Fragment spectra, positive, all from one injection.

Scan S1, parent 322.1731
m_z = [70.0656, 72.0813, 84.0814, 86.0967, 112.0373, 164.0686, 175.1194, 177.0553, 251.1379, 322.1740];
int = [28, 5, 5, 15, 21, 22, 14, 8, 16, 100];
Tentative composition C14H25N3NaO4+. Another ion of the same compound would help confirm this. Confidence 0.69. Eluted at 0.6 min.

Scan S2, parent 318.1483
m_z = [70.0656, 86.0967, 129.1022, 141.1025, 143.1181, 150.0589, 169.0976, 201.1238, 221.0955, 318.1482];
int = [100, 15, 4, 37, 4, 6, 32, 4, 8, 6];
Main product ions: 169.0976 C8H13N2O2+, 141.1025 C7H13N2O+, 70.0656 C4H8N+. Tentatively Pro-Ala-Met, CSCCC(NC(=O)C(C)NC(=O)C1CCCN1)C(=O)O or a related isomer (C13H23N3O4S, [M+H]+). Confidence 0.55. Eluted at 0.5 min.
Possible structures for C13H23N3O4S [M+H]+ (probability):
- Pro-Ala-Met, CSCCC(NC(=O)C(C)NC(=O)C1CCCN1)C(=O)O, p=0.55
- other, p=0.45

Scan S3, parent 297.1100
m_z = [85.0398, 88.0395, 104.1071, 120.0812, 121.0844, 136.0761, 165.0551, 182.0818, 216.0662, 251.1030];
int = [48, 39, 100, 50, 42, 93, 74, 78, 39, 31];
Peaks explained: 182.0818 C9H12NO3+, 165.0551 C9H9O3+, 136.0761 C8H10NO+, 120.0812 C8H10N+, 88.0395 C3H6NO2+, 85.0398 C3H5N2O+. The ion is C13H17N2O6+. Confidence 1.00. Eluted at 0.5 min.

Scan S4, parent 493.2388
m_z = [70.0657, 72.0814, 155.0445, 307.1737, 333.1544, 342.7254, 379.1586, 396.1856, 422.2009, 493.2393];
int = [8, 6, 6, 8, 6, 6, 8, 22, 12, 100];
Likely formula C20H34N6O7 ([M+Na]+, ion C20H34N6NaO7+). This scan alone may not settle the call. Confidence 0.85. Eluted at 0.5 min.

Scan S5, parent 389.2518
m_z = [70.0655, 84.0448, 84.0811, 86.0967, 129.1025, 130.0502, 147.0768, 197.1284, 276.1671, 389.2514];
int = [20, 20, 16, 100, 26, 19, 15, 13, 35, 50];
Fragment formulas: 276.1671 C10H22N5O4+, 129.1025 C6H13N2O+, 86.0967 C5H12N+, 70.0655 C4H8N+. Tentative composition C16H33N6O5+. Confidence 0.62. Eluted at 0.5 min.

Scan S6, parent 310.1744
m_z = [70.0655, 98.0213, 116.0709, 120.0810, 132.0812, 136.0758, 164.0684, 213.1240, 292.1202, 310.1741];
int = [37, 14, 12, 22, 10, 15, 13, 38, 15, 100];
Candidate ion formulas, none certain: C13H25N3NaO4+ 0.12. Low-mass fragments fit 136.0758 C8H10NO+, 116.0709 C5H10NO2+, 70.0655 C4H8N+. Eluted at 0.5 min.

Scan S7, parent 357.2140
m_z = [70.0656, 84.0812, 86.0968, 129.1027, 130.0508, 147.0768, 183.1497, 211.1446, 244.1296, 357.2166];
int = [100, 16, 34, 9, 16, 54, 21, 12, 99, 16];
Main product ions: 244.1296 C10H18N3O4+, 147.0768 C5H11N2O3+, 70.0656 C4H8N+. Tentatively Ile-Pro-Gln, CCC(C)C(N)C(=O)N1CCCC1C(=O)NC(CCC(N)=O)C(=O)O or a related isomer (C16H28N4O5, [M+H]+). Confidence 0.53. Eluted at 0.5 min.
Possible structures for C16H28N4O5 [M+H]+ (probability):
- Leu-Pro-Gln, CC(C)CC(N)C(=O)N1CCCC1C(=O)NC(CCC(N)=O)C(=O)O, p=0.24
- Ile-Pro-Gln, CCC(C)C(N)C(=O)N1CCCC1C(=O)NC(CCC(N)=O)C(=O)O, p=0.15
- other, p=0.61

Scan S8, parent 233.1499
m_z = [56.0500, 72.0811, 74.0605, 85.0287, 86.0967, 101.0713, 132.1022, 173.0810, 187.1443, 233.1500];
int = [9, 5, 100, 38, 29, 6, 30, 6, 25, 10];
Main product ions: 132.1022 C6H14NO2+, 85.0287 C4H5O2+, 74.0605 C3H8NO+. Likely formula C10H20N2O4 ([M+H]+, ion C10H21N2O4+). Confidence 0.96. Eluted at 0.5 min.
Possible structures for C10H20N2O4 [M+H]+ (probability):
- Threonylleucine, CC(C)CC(NC(=O)C(N)C(C)O)C(=O)O, p=0.30
- Thr-Ile, CCC(C)C(NC(=O)C(N)C(C)O)C(=O)O, p=0.10
- other, p=0.60

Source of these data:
Organism: Mus musculus
MS platform: Q Exactive
Run details: extract: methanol-water (1:1); material: stomach; method: reverse phase C18, positive ESI, Q Exactive
Study: ABX 3D Mouse Plates 1-16
Accession: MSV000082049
